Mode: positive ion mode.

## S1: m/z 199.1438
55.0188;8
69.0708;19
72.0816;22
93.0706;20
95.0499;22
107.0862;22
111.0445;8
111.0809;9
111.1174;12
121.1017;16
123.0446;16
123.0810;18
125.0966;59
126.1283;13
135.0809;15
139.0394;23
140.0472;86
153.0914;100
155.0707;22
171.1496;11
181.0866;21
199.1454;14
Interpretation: Mass differences fit CO to 171.1496. By mass alone: 126.1283 C8H16N+, 121.1017 C9H13+, 111.1174 C8H15+, 107.0862 C8H11+, 95.0499 C6H7O+, 93.0706 C7H9+, 72.0816 C4H10N+, 69.0708 C5H9+, 55.0188 C3H3O+. No confident formula. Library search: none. tR 10.2 min.

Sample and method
Organism: Mus musculus
Instrument: Q-Exactive
Study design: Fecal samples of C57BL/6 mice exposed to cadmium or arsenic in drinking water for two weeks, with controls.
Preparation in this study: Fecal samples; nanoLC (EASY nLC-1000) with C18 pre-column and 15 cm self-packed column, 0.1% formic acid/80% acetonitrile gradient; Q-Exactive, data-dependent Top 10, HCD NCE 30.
Run details: medium: drinking water; method: nanoLC Q-Exactive positive DDA; time: 2 weeks exposure; material: feces; strain: C57BL/6
Project: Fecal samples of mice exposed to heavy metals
